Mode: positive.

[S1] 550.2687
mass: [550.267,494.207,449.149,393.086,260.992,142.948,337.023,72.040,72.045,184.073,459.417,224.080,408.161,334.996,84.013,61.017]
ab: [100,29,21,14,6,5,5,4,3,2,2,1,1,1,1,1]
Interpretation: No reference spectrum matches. No formula scored well. Losses from the precursor: C4H8 to 494.207. Fragments with one fitting formula: 72.045 C3H6NO+. It comes off at 535 s.

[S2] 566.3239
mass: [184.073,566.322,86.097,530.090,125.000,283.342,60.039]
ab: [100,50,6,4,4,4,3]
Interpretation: Tentative composition C30H49NO7P+. (p = 0.51). It comes off at 540 s.
Fragment ions: 86.097: C5H12N+ | 566.322: precursor

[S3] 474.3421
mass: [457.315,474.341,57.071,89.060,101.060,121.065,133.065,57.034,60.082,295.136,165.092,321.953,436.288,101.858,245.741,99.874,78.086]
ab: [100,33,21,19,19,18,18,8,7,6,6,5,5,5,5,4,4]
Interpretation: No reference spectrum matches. No formula scored well. Fragments with one fitting formula: 165.092 C10H13O2+, 121.065 C8H9O+, 101.060 C5H9O2+, 89.060 C4H9O2+, 60.082 C3H10N+, 57.071 C4H9+, 57.034 C3H5O+. It comes off at 537 s.

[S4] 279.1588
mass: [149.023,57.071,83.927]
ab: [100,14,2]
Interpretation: Tentatively Diisobutyl phthalate, CC(C)COC(=O)c1ccccc1C(=O)OCC(C)C or a related isomer (C16H22O4, [M+H]+). (p = 0.52). It comes off at 535 s.
Possible structures for C16H22O4 [M+H]+ (probability): Dibutyl phthalate, CCCCOC(=O)c1ccccc1C(=O)OCCCC (0.30) | Diisobutyl phthalate, CC(C)COC(=O)c1ccccc1C(=O)OCC(C)C (0.12) | MEHP, CCCCC(CC)COC(=O)c1ccccc1C(=O)O (0.05) | none of these (0.53)
Fragment ions: 57.071: C4H9+ | 149.023: C8H5O3+

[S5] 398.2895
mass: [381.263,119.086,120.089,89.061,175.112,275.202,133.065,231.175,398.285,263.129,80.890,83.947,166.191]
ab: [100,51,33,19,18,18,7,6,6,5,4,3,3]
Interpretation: Tentative composition C22H40NO5+. It comes off at 538 s.

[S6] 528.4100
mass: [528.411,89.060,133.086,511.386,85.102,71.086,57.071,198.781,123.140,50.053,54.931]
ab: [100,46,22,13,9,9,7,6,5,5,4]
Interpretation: Tentatively CCCCCCCCCCOCCOCCOCCOCCOCCOCCOCCOCCO or a related isomer (C26H54O9, [M+NH4]+). Likely class: Organooxygen compounds. (p = 0.68). It comes off at 542 s.
Possible structures for C26H54O9 [M+NH4]+ (probability): CCCCCCCCCCOCCOCCOCCOCCOCCOCCOCCOCCO (0.68) | none of these (0.32)
Fragment ions: 57.071: C4H9+ | 71.086: C5H11+ | 85.102: C6H13+ | 89.060: C4H9O2+ | 133.086: C6H13O3+ | 511.386: C26H55O9+ (loss of NH3) | 528.411: precursor

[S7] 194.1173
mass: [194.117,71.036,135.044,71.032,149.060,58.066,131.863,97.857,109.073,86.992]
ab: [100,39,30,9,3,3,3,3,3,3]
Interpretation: Tentative composition C11H16NO2+. It comes off at 544 s.

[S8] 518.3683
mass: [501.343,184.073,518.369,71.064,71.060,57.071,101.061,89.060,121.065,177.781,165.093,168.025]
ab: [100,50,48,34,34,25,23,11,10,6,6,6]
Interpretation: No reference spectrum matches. No formula scored well. Losses from the precursor: NH3 to 501.343. Fragments with one fitting formula: 121.065 C8H9O+, 101.061 C5H9O2+, 89.060 C4H9O2+, 57.071 C4H9+. It comes off at 540 s.

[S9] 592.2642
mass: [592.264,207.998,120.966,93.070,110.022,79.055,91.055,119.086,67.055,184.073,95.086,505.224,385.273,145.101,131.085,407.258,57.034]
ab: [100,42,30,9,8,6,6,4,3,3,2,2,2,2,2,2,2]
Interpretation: A weak lead: LPS 22:6, C28H44NO9P, [M+Na]+. (p = 0.52). It comes off at 545 s.
Fragment ions: 67.055: C5H7+ | 79.055: C6H7+ | 91.055: C7H7+ | 93.070: C7H9+ | 95.086: C7H11+ | 110.022: C3H5NNaO2+ | 119.086: C9H11+ | 131.085: C10H11+ | 145.101: C11H13+ | 207.998: C3H8NNaO6P+ | 592.264: precursor

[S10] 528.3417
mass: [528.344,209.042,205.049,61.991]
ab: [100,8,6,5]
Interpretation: Ion formula C26H52NNaO6P+; adduct and structure open. Likely class: Sphingolipids. This ion alone may not settle the call. (p = 0.97). It comes off at 539 s.

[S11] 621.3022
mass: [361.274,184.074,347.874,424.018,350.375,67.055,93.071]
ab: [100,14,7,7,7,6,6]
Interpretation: A weak lead: LPI 20:4, C29H49O12P, [M+H]+. (p = 0.57). It comes off at 544 s.
Fragment ions: 67.055: C5H7+ | 93.071: C7H9+ | 361.274: C23H37O3+

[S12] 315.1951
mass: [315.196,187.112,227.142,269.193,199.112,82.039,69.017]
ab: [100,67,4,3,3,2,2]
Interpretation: Tentatively CC(C)c1ccc2c(c1)C(=O)CC1C(C)(C(=O)O)CCCC21C (C20H26O3, [M+H]+). Likely class: Prenol lipids. (p = 0.66). It comes off at 536 s.
Possible structures for C20H26O3 [M+H]+ (probability): CC(C)c1ccc2c(c1)C(=O)CC1C(C)(C(=O)O)CCCC21C (0.66) | CC(C)c1ccc2c(c1)C(=O)CC1C(C)(C)CCCC21C(=O)O (0.06) | CC(C)c1ccc2c(c1)C(=O)CC1C(C)(OC=O)CCCC21C (0.05) | CC(C)c1ccc2c(c1)CC(=O)C1C(C)(C(=O)O)CCCC21C (0.04) | CC(C)c1ccc2c(c1)C(=O)CC1(C)C(C(=O)O)CCCC21C (0.04) | none of these (0.15)
Fragment ions: 187.112: C13H15O+ | 199.112: C14H15O+ | 315.196: precursor

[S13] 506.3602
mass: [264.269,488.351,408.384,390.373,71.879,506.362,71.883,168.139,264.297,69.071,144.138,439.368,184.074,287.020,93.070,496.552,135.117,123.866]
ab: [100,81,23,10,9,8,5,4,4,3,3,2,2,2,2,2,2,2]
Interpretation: Probably CerP 26:1;O2, C26H52NO6P, as [M+H]+. (p = 0.80). It comes off at 543 s.
Fragment ions: 264.269: C18H34N+ | 408.384: C26H50NO2+ (loss of H3PO4) | 488.351: C26H51NO5P+ (loss of H2O) | 506.362: precursor

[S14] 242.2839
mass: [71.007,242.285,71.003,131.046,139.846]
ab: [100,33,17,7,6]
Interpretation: Ion formula C16H36N+; adduct and structure open. Much of the strong signal is not assigned to this ion. It comes off at 543 s.

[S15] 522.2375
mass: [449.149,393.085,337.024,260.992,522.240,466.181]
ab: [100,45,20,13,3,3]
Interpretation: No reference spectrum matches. Tentative formulas, best first: C23H40NO10S+ (85% of fragment height). It comes off at 536 s.

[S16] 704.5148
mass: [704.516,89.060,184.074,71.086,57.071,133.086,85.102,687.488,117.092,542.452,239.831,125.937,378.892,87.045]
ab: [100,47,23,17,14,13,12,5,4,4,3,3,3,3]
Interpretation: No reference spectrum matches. No formula scored well. Fragments with one fitting formula: 133.086 C6H13O3+, 117.092 C6H13O2+, 89.060 C4H9O2+, 87.045 C4H7O2+, 85.102 C6H13+, 71.086 C5H11+, 57.071 C4H9+. It comes off at 543 s.

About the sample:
Organism: Mus musculus
Instrument: Q Exactive
Preparation in this study: Mouse whole brain chloroform lipid extract diluted 3x; reverse phase LC, Q Exactive, positive electrospray, MS/MS with inclusion list at several collision energies.
Sample metadata: extract: chloroform lipid extract, 3x diluted; genotype: wild type; material: whole brain; method: reverse phase LC, Q Exactive, positive mode
Project: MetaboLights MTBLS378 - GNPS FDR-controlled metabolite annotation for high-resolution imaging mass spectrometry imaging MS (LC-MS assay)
Tags: GNPS Metabolomics MetaboLights
Accession: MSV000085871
